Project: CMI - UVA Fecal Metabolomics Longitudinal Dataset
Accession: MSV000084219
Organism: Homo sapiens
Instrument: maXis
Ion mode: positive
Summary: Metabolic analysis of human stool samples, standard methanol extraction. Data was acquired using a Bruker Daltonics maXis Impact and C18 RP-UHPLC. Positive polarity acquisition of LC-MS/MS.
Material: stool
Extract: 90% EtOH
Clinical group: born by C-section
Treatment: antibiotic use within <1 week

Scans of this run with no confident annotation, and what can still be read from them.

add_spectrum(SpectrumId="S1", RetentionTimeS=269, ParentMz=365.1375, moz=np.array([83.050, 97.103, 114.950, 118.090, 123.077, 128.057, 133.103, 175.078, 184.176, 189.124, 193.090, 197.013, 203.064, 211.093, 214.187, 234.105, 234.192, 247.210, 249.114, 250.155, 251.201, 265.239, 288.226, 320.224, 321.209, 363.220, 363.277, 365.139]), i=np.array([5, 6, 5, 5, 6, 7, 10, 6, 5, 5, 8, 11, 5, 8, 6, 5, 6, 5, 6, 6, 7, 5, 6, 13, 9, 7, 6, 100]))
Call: Tentative composition C20H22NaO5+. This ion alone may not settle the call.

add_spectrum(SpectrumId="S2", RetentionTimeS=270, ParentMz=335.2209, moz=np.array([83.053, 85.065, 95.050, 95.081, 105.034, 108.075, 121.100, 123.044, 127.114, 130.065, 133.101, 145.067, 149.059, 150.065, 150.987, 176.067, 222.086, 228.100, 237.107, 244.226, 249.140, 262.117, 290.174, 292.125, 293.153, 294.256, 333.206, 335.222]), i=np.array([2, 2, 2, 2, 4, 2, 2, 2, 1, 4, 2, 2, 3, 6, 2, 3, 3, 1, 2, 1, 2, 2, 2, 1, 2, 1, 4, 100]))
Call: Tentative composition C18H32NaO4+. A better scan would help confirm this.

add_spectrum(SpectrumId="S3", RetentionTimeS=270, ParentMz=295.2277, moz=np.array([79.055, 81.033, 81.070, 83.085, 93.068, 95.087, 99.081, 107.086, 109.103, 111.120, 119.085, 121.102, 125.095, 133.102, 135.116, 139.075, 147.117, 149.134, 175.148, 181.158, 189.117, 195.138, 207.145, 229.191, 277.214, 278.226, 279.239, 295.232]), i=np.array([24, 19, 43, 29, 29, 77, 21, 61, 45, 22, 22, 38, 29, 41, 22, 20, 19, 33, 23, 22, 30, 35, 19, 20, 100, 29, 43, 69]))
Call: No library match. No formula scored well. Fragments with one fitting formula: 147.117 C11H15+, 133.102 C10H13+, 121.102 C9H13+, 107.086 C8H11+, 95.087 C7H11+, 81.070 C6H9+, 79.055 C6H7+.

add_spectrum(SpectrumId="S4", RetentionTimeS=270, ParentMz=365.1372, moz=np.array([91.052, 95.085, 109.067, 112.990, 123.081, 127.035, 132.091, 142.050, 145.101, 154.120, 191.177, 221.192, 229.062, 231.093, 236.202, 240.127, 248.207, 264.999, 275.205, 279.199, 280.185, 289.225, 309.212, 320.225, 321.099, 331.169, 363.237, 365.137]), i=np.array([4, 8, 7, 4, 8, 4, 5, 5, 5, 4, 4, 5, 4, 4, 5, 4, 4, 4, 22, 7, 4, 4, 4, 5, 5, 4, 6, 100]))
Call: Tentative composition C20H22NaO5+. This ion alone may not settle the call.

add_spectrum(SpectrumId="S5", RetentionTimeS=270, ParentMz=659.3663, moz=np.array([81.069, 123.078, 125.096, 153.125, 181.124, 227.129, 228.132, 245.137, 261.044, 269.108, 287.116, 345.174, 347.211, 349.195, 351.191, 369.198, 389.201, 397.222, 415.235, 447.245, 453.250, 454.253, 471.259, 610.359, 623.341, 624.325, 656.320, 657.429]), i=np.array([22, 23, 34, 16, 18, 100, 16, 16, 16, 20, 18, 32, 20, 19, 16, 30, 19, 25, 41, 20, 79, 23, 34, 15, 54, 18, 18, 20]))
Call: Tentative composition C33H55O13+. A better scan would help confirm this.

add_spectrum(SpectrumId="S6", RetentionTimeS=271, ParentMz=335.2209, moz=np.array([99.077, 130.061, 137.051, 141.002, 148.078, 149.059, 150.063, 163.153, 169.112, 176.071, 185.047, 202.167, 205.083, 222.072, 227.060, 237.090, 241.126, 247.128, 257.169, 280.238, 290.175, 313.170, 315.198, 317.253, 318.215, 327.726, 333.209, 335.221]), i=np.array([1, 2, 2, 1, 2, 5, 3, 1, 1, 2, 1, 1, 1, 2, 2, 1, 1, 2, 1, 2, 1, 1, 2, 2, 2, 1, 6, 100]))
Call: Tentative composition C18H32NaO4+. A better scan would help confirm this.

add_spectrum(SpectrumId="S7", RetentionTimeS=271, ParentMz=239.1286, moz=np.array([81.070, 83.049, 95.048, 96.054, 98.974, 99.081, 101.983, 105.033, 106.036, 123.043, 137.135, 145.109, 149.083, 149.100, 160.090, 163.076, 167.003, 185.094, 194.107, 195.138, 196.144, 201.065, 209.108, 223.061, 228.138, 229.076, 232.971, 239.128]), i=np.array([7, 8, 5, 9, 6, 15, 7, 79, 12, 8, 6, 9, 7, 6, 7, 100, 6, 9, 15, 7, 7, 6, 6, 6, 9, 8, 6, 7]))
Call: Ion C13H19O4+, likely [M+H]+ of C13H18O4; structure open. (p = 0.81).
Structure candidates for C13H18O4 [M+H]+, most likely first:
- (2,4-dihydroxy-3-methylpentyl) benzoate, CC(O)C(C)C(O)COC(=O)c1ccccc1 0.10
- 2,6-dihydroxyhexyl benzoate, O=C(OCC(O)CCCCO)c1ccccc1 0.07
- (1,4-dihydroxy-2,3-dimethylbutyl) benzoate, CC(CO)C(C)C(O)OC(=O)c1ccccc1 0.03
- 2-(2-hydroxypropoxy)propyl benzoate, CC(O)COC(C)COC(=O)c1ccccc1 0.03
- none of these 0.77
Assigned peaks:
- 239.128 = C13H19O4+ (precursor)
- 195.138 = C12H19O2+ (loss of CO2)
- 163.076 = C10H11O2+ (loss of C3H8O2)
- 105.033 = C7H5O+ (loss of C6H14O3)
- 99.081 = C6H11O+ (loss of C7H8O3)
- 95.048 = C6H7O+ (loss of C7H12O3)
- 83.049 = C5H7O+ (loss of C8H12O3)
- 81.070 = C6H9+ (loss of C7H10O4)

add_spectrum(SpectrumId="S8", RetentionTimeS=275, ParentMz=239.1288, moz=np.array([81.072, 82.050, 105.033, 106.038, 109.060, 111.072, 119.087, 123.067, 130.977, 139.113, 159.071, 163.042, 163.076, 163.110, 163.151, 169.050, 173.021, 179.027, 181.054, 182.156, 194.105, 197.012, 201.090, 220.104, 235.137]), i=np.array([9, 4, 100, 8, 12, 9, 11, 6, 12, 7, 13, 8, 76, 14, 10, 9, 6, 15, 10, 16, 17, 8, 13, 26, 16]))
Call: Ion C13H19O4+, likely [M+H]+ of C13H18O4; structure open. A better scan would help confirm this. (p = 0.93).
Structure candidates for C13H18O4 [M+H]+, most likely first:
- 1-(2-hydroxypropoxy)propan-2-yl benzoate, CC(O)COCC(C)OC(=O)c1ccccc1 0.30
- 3-(3-hydroxypropoxy)propyl benzoate, O=C(OCCCOCCCO)c1ccccc1 0.11
- 2-(2-hydroxypropoxy)propyl benzoate, CC(O)COC(C)COC(=O)c1ccccc1 0.05
- 1-(1-hydroxypropan-2-yloxy)propan-2-yl benzoate, CC(CO)OCC(C)OC(=O)c1ccccc1 0.05
- 2-(1-hydroxypropan-2-yloxy)propyl benzoate, CC(CO)OC(C)COC(=O)c1ccccc1 0.03
- none of these 0.46
Assigned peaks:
- 169.050 = C8H9O4+ (loss of C5H10)
- 163.076 = C10H11O2+ (loss of C3H8O2)
- 139.113 = C9H15O+ (loss of C4H4O3)
- 123.067 = C4H11O4+ (loss of C9H8)
- 119.087 = C9H11+ (loss of C4H8O4)
- 105.033 = C7H5O+ (loss of C6H14O3)

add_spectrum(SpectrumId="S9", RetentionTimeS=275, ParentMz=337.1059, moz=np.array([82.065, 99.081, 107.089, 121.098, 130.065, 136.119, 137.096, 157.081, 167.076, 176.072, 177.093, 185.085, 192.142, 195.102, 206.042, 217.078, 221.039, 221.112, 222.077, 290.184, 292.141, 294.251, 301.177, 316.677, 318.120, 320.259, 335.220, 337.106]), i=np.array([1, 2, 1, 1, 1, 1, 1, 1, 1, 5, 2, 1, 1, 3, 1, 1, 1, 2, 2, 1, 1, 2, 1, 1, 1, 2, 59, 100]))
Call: Tentative composition C18H18NaO5+. This ion alone may not settle the call.

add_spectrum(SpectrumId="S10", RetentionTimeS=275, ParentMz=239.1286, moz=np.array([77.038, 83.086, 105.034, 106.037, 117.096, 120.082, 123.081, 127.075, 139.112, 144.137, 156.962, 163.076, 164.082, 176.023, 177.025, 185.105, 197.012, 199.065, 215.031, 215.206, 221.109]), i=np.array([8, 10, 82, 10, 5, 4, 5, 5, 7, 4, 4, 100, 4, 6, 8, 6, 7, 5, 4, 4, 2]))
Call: Ion C13H19O4+, likely [M+H]+ of C13H18O4; structure open. A better scan would help confirm this. (p = 0.93).
Structure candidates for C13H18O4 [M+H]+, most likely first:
- 1-(2-hydroxypropoxy)propan-2-yl benzoate, CC(O)COCC(C)OC(=O)c1ccccc1 0.17
- 1-(1-hydroxypropan-2-yloxy)propan-2-yl benzoate, CC(CO)OCC(C)OC(=O)c1ccccc1 0.08
- 2-(2-hydroxypropoxy)propyl benzoate, CC(O)COC(C)COC(=O)c1ccccc1 0.08
- 3-(3-hydroxypropoxy)propyl benzoate, O=C(OCCCOCCCO)c1ccccc1 0.05
- 2-(1-hydroxypropan-2-yloxy)propyl benzoate, CC(CO)OC(C)COC(=O)c1ccccc1 0.04
- none of these 0.58
Assigned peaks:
- 163.076 = C10H11O2+ (loss of C3H8O2)
- 139.112 = C9H15O+ (loss of C4H4O3)
- 123.081 = C8H11O+ (loss of C5H8O3)
- 105.034 = C7H5O+ (loss of C6H14O3)
- 83.086 = C6H11+ (loss of C7H8O4)
- 77.038 = C6H5+ (loss of C7H14O4)

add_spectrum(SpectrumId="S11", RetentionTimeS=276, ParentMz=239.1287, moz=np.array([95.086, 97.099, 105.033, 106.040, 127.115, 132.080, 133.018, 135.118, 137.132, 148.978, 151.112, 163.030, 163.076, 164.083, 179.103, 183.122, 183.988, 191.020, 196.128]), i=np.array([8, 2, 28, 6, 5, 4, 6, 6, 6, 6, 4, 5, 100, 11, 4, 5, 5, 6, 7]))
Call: Ion C13H19O4+, likely [M+H]+ of C13H18O4; structure open. Class: Benzene and substituted derivatives. A better scan would help confirm this. (p = 0.93).
Structure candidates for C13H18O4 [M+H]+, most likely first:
- 1-(2-hydroxypropoxy)propan-2-yl benzoate, CC(O)COCC(C)OC(=O)c1ccccc1 0.17
- 1-(1-hydroxypropan-2-yloxy)propan-2-yl benzoate, CC(CO)OCC(C)OC(=O)c1ccccc1 0.08
- 2-(2-hydroxypropoxy)propyl benzoate, CC(O)COC(C)COC(=O)c1ccccc1 0.08
- 3-(3-hydroxypropoxy)propyl benzoate, O=C(OCCCOCCCO)c1ccccc1 0.05
- 2-(1-hydroxypropan-2-yloxy)propyl benzoate, CC(CO)OC(C)COC(=O)c1ccccc1 0.04
- none of these 0.58
Assigned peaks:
- 164.083 = C10H12O2+•
- 163.076 = C10H11O2+ (loss of C3H8O2)
- 151.112 = C10H15O+ (loss of C3H4O3)
- 135.118 = C10H15+ (loss of C3H4O4)
- 95.086 = C7H11+ (loss of C6H8O4)

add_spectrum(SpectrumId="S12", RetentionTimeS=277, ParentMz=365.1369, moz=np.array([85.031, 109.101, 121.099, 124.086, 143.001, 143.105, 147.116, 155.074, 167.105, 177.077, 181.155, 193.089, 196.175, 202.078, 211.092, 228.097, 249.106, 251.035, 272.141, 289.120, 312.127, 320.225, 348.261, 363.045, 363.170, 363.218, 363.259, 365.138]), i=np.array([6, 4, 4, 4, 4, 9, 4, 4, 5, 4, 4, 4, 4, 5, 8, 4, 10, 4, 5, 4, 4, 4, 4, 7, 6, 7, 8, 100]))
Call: Tentative composition C20H22NaO5+. This ion alone may not settle the call.

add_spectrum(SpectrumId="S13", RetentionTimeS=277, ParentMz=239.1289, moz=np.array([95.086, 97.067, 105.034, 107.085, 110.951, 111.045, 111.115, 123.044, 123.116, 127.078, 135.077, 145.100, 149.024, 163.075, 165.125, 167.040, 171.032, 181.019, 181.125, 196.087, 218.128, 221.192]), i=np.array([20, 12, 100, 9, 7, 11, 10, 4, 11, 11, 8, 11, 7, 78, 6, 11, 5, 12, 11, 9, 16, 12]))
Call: Tentative composition C13H19O4+. (p = 0.61).
Structure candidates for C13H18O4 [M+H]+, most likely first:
- 2-(2-hydroxypropoxy)propyl benzoate, CC(O)COC(C)COC(=O)c1ccccc1 0.05
- 4-(2-hydroxyethoxy)butyl benzoate, O=C(OCCCCOCCO)c1ccccc1 0.04
- 2-(1-hydroxypropan-2-yloxy)propyl benzoate, CC(CO)OC(C)COC(=O)c1ccccc1 0.03
- none of these 0.88
Assigned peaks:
- 163.075 = C10H11O2+ (loss of C3H8O2)
- 123.116 = C9H15+ (loss of C4H4O4)
- 123.044 = C7H7O2+ (loss of C6H12O2)
- 111.045 = C6H7O2+ (loss of C7H12O2)
- 107.085 = C8H11+ (loss of C5H8O4)
- 105.034 = C7H5O+ (loss of C6H14O3)
- 95.086 = C7H11+ (loss of C6H8O4)

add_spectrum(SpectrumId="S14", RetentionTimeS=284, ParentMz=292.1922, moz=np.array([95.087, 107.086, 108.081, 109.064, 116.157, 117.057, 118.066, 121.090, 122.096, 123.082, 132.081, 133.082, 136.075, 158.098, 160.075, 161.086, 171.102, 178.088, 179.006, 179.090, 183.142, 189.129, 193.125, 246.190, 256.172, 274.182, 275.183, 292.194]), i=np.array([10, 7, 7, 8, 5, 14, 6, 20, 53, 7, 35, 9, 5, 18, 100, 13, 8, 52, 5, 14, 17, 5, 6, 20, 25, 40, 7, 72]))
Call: Ion C17H26NO3+, likely [M+H]+ of C17H25NO3; structure open. (p = 0.78).
Assigned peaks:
- 292.194 = C17H26NO3+ (precursor)
- 274.182 = C17H24NO2+ (loss of H2O)
- 256.172 = C17H22NO+ (loss of 2 H2O)
- 189.129 = C13H17O+ (loss of C4H9NO2)
- 178.088 = C10H12NO2+ (loss of C7H14O)
- 171.102 = C9H15O3+ (loss of C8H11N)
- 158.098 = C11H12N+ (loss of C6H14O3)
- 132.081 = C9H10N+ (loss of C8H16O3)
- 123.082 = C8H11O+ (loss of C9H15NO2)
- 122.096 = C8H12N+ (loss of C9H14O3)
- 118.066 = C8H8N+ (loss of C9H18O3)
- 117.057 = C8H7N+•
- 109.064 = C7H9O+ (loss of C10H17NO2)
- 108.081 = C7H10N+ (loss of C10H16O3)
- 107.086 = C8H11+ (loss of C9H15NO3)

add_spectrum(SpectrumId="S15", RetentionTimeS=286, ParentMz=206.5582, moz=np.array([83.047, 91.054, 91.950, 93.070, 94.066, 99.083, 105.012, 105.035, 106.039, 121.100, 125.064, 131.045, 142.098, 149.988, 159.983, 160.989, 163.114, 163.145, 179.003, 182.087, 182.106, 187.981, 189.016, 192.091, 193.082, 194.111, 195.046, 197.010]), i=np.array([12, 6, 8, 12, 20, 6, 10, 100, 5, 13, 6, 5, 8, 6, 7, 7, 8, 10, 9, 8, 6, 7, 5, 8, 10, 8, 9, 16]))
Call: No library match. No formula scored well.
